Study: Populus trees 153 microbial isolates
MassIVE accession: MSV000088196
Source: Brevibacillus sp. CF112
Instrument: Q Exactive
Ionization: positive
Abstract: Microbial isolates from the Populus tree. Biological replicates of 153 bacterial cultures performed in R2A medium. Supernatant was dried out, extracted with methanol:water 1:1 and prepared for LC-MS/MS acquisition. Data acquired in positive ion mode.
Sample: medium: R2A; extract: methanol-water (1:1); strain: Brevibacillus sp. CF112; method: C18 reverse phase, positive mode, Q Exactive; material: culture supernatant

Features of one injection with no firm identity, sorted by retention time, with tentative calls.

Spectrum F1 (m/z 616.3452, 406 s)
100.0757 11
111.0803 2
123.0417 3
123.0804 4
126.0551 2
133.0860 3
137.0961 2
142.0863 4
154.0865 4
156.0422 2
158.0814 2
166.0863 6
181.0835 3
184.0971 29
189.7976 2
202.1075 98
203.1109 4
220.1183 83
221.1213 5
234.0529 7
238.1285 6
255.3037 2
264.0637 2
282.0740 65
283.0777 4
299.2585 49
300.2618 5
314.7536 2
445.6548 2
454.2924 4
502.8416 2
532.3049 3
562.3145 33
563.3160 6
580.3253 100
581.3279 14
Neutral losses: 2 H2O to 580.3253, 3 H2O to 562.3145. By mass alone: 100.0757 C5H10NO+.

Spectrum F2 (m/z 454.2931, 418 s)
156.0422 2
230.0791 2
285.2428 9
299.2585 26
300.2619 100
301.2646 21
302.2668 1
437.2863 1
Ion formula probably C21H45NO7P+.

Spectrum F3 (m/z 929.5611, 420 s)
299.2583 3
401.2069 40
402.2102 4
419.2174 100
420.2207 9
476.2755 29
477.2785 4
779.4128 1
Ion formula probably C42H88N2NaO14P2+. Another ion of the same compound would help confirm this.
Peak formulas, by exact mass: 476.2755 C21H44NNaO7P+

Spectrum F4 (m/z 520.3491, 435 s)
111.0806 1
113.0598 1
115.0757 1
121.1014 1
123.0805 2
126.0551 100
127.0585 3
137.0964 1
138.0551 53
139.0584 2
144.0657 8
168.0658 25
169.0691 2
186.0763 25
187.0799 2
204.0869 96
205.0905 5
By mass alone: 168.0658 C8H10NO3+, 144.0657 C6H10NO3+, 138.0551 C7H8NO2+, 126.0551 C6H8NO2+.

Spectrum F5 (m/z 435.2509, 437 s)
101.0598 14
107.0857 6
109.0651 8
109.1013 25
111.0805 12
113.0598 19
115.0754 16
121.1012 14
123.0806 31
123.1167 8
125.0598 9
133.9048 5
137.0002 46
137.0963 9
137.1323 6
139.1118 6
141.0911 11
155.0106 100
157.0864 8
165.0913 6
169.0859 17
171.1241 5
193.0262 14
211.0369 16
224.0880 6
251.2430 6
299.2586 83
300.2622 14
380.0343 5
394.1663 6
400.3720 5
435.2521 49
Ion formula probably C21H40O7P+. Another ion of the same compound would help confirm this.
Peak formulas, by exact mass: 435.2521 C21H40O7P+ precursor; 299.2586 C18H35O3+; 211.0369 C6H12O6P+; 193.0262 C6H10O5P+; 169.0859 C9H13O3+; 165.0913 C10H13O2+; 157.0864 C8H13O3+; 155.0106 C3H8O5P+; 141.0911 C8H13O2+; 139.1118 C9H15O+; 137.1323 C10H17+; 137.0963 C9H13O+; 137.0002 C3H6O4P+; 125.0598 C7H9O2+; 123.1167 C9H15+; 123.0806 C8H11O+; 121.1012 C9H13+; 115.0754 C6H11O2+; 113.0598 C6H9O2+; 111.0805 C7H11O+; 109.1013 C8H13+; 109.0651 C7H9O+; 107.0857 C8H11+; 101.0598 C5H9O2+

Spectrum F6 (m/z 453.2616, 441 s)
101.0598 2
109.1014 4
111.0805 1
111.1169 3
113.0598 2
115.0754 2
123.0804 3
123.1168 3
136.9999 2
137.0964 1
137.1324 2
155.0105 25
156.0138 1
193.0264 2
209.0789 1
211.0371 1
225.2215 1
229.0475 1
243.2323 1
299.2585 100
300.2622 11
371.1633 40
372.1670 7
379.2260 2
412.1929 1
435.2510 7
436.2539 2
Tentatively the lipid LPG 15:0 (C21H43O9P, [M+H-H2O]+).
Peak formulas, by exact mass: 435.2510 C21H40O7P+ (H2O lost); 299.2585 C18H35O3+; 155.0105 C3H8O5P+

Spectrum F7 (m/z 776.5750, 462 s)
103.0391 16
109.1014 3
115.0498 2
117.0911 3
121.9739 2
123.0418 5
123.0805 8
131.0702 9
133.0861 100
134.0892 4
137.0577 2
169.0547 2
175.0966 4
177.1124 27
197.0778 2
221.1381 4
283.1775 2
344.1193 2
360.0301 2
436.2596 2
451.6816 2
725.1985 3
Ion formula probably C38H82NO14+.
Candidates for C38H78O14 [M+NH4]+, with the chance of each: CCCCCCCCCCCCOCCOCCOCCOCCOCCOCCOCCOCCOCCOCCOCCOCCOCCO: 0.33; none of these: 0.67
Peak formulas, by exact mass: 177.1124 C8H17O4+; 175.0966 C8H15O4+; 133.0861 C6H13O3+; 131.0702 C6H11O3+; 123.0805 C8H11O+; 103.0391 C4H7O3+

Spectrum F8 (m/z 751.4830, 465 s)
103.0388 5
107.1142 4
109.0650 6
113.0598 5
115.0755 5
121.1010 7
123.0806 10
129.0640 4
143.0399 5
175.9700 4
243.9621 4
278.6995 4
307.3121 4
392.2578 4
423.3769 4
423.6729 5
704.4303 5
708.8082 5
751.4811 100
The ion is C36H72NaO14+. Another ion of the same compound would help confirm this.
